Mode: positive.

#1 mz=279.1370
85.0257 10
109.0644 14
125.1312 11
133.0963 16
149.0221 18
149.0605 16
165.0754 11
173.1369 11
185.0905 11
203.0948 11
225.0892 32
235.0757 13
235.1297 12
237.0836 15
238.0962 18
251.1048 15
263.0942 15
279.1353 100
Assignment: Ion formula probably C19H19O2+. Eluted at 3.3 min.

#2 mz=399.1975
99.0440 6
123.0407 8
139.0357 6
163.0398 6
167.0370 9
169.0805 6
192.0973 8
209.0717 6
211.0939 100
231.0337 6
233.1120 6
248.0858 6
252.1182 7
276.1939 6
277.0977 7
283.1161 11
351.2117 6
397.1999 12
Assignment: Tentatively Azelaic acid, O=C(O)CCCCCCCC(=O)O (C9H16O4, [2M+Na]+). This ion alone may not settle the call. Eluted at 3.1 min.
Fragment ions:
99.0440: C5H7O2+
123.0407: C5H8NaO2+
139.0357: C5H8NaO3+
163.0398: C9H7O3+
211.0939: C9H16NaO4+
283.1161: C12H20NaO6+

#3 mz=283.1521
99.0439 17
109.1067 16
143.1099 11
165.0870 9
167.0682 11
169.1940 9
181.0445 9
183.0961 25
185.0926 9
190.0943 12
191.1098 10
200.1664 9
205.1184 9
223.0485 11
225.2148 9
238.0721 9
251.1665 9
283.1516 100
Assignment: Ion formula probably C15H23O5+. This scan alone may not settle the call. Eluted at 3.1 min.

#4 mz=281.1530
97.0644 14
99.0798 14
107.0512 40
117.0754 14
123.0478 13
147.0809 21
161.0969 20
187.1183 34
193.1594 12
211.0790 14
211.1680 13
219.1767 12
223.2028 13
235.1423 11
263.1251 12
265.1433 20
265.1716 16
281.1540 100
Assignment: Ion formula probably C19H21O2+. This scan alone may not settle the call. Much of the strong signal is not assigned to this ion. Eluted at 3.5 min.

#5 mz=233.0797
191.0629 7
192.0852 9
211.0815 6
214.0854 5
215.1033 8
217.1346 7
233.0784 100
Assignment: Ion formula probably C11H14NaO4+. This scan alone may not settle the call. Eluted at 3.4 min.

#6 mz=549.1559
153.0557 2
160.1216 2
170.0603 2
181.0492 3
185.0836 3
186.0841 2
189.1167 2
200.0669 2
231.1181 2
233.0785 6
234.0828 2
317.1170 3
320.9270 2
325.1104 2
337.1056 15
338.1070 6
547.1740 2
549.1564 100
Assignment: Ion formula probably C24H30NaO13+. This scan alone may not settle the call. Eluted at 3.3 min.
Fragment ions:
153.0557: C8H9O3+
181.0492: C9H9O4+
233.0785: C11H14NaO4+
317.1170: C21H17O3+
337.1056: C18H18NaO5+
549.1564: precursor

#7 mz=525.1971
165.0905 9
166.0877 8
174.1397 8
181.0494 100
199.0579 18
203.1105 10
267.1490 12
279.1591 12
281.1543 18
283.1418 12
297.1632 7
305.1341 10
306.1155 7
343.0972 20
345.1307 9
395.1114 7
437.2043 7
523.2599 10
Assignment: Ion formula probably C25H33O12+. Eluted at 3.2 min.
Fragment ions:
165.0905: C10H13O2+
181.0494: C9H9O4+
279.1591: C16H23O4+
281.1543: C19H21O2+
297.1632: C23H21+
345.1307: C19H21O6+
395.1114: C22H19O7+

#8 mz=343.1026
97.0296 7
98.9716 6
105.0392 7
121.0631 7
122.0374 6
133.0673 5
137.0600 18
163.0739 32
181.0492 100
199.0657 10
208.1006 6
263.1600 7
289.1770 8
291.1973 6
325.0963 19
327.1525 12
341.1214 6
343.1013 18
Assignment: Ion C15H19O9+, likely [M+H]+ of C15H18O9; structure open. Eluted at 3.2 min.
Fragment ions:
97.0296: C5H5O2+
137.0600: C8H9O2+
163.0739: C10H11O2+
181.0492: C9H9O4+
343.1013: precursor

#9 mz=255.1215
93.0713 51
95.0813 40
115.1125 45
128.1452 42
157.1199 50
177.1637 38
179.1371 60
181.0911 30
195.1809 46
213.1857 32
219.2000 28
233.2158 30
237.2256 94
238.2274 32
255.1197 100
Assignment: Ion formula probably C11H20NaO5+. This ion alone may not settle the call. Much of the strong signal is not assigned to this ion. Eluted at 3.2 min.

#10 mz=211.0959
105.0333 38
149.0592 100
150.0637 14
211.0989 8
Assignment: [M+H]+ of C11H14O4, probably 2-(2-Hydroxyethoxy)ethyl benzoate, O=C(OCCOCCO)c1ccccc1. Eluted at 3.3 min.
Possible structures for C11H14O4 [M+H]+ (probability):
2-(2-Hydroxyethoxy)ethyl benzoate, O=C(OCCOCCO)c1ccccc1 76%
something else 24%
Fragment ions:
105.0333: C7H5O+ benzoyl
149.0592: C9H9O2+

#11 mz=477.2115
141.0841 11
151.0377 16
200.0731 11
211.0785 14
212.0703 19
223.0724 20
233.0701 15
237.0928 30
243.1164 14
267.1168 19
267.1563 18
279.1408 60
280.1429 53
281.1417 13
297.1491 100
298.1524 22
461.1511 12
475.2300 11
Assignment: Ion formula probably C25H33O9+. This scan alone may not settle the call. Much of the strong signal is not assigned to this ion. Eluted at 3.3 min.

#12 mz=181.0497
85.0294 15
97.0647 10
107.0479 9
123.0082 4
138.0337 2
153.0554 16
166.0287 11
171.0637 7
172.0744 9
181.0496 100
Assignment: Ion C9H9O4+, likely [M+H]+ of C9H8O4; structure open. Eluted at 3.2 min.
Possible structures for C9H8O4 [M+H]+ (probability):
5-hydroxy-7-methoxy-1-benzofuran-3-one, COc1cc(O)cc2c1OCC2=O 6%
5-methoxy-2,3-dihydro-1-benzofuran-4,7-dione, COC1=CC(=O)C2=C(CCO2)C1=O 6%
6-hydroxy-4-methoxy-3H-1-benzofuran-2-one, COc1cc(O)cc2c1CC(=O)O2 4%
something else 84%
Fragment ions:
85.0294: C4H5O2+
97.0647: C6H9O+
107.0479: C7H7O+
153.0554: C8H9O3+
181.0496: precursor

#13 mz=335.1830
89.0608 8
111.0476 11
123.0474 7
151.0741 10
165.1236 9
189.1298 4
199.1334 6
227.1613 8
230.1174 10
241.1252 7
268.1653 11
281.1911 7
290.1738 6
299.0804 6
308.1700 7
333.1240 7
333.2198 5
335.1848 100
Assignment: Ion formula probably C19H27O5+. This scan alone may not settle the call. Eluted at 3.4 min.

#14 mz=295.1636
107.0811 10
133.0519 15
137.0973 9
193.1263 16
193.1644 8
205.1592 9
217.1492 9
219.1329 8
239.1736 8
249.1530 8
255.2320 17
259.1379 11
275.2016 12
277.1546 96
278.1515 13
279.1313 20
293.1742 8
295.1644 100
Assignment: Ion C15H23N2O4+, likely [M+H]+ of C15H22N2O4; structure open. This scan alone may not settle the call. Eluted at 3.4 min.
Fragment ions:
107.0811: C3H11N2O2+
205.1592: C14H21O+
219.1329: C9H19N2O4+
239.1736: C13H23N2O2+
277.1546: C15H21N2O3+
279.1313: C14H19N2O4+
295.1644: precursor

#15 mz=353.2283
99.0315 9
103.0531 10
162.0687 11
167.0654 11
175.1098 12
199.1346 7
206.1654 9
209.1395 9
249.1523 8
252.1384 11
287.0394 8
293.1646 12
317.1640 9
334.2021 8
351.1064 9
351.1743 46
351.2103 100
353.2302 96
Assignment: Ion formula probably C20H33O5+. This scan alone may not settle the call. Much of the strong signal is not assigned to this ion. Eluted at 3.3 min.

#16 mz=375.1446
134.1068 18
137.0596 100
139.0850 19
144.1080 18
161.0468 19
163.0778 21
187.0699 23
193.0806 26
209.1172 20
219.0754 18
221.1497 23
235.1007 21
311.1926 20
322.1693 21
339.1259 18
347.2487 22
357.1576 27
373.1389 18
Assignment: Ion formula probably C20H23O7+. This scan alone may not settle the call. Much of the strong signal is not assigned to this ion. Eluted at 3.2 min.

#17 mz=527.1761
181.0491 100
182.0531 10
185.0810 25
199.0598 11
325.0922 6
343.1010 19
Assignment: Tentatively COc1cc(C(=O)OCC2OC(Oc3cc(OC)c(OC)c(OC)c3)C(O)C(O)C2O)cc(OC)c1O or a related isomer (C24H30O13, [M+H]+). Class: Tannins. Eluted at 3.2 min.
Possible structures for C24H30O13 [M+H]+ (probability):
COc1cc(C(=O)OCC2OC(Oc3cc(OC)c(OC)c(OC)c3)C(O)C(O)C2O)cc(OC)c1O 12%
COc1cc(OC)c(OC2OC(COC(=O)c3cc(OC)c(O)c(OC)c3)C(O)C(O)C2O)c(OC)c1 (in silico) 4%
something else 84%
Fragment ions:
181.0491: C9H9O4+
185.0810: C9H13O4+
199.0598: C9H11O5+
325.0922: C15H17O8+
343.1010: C15H19O9+

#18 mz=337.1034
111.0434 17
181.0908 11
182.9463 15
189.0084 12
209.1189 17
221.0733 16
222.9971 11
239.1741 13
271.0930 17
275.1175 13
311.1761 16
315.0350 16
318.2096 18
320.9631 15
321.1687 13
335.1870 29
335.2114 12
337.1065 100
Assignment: Composition C18H18NaO5+; not identified further. This ion alone may not settle the call. Eluted at 3.5 min.

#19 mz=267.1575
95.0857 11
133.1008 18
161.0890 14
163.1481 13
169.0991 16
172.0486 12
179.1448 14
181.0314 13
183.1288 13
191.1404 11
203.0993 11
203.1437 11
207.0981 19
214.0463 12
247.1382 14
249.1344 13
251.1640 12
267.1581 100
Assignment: Ion formula probably C15H23O4+. This scan alone may not settle the call. Eluted at 3.5 min.

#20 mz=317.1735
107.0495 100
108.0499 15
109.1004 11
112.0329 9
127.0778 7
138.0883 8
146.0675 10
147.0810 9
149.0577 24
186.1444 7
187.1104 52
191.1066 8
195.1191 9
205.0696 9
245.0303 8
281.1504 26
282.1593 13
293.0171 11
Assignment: Ion C19H25O4+, likely [M+H]+ of C19H24O4; structure open. Eluted at 3.5 min.
Fragment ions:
107.0495: C7H7O+
109.1004: C8H13+
147.0810: C10H11O+
187.1104: C13H15O+
191.1066: C12H15O2+

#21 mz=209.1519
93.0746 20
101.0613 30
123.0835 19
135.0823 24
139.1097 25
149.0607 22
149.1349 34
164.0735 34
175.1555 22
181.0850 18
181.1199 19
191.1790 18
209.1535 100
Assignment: Composition C13H21O2+; not identified further. This scan alone may not settle the call. Much of the strong signal is not assigned to this ion. Eluted at 3.5 min.

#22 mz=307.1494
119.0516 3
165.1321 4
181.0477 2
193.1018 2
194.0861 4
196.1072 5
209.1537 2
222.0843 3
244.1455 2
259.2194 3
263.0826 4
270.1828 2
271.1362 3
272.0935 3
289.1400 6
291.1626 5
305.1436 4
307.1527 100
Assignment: Ion formula probably C15H24NaO5+. This scan alone may not settle the call. Eluted at 3.1 min.

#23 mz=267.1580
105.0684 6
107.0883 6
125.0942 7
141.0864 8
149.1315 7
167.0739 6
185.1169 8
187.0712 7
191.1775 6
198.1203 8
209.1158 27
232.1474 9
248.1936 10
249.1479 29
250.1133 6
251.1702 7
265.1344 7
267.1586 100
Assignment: Ion C15H23O4+, likely [M+H]+ of C15H22O4; structure open. Eluted at 3.2 min.

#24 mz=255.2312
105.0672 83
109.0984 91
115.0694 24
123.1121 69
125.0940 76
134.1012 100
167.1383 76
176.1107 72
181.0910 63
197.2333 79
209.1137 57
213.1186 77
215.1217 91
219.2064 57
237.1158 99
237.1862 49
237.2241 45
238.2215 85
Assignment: Ion formula probably C16H31O2+. Eluted at 3.2 min.

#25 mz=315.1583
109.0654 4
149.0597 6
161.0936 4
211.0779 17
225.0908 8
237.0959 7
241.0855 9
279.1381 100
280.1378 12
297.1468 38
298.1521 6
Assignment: Ion C19H23O4+, likely [M+H]+ of C19H22O4; structure open. Eluted at 3.4 min.
Fragment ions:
109.0654: C7H9O+
149.0597: C9H9O2+
225.0908: C15H13O2+
241.0855: C15H13O3+
279.1381: C19H19O2+
297.1468: C19H21O3+

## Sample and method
Organism or sample type: Homo sapiens
Instrument: maXis
Preparation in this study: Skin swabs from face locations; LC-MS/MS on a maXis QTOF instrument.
Material: facial skin swab
Time: day 1, 24 hours after first use
Treatment: Colgate facial cleanser
Study: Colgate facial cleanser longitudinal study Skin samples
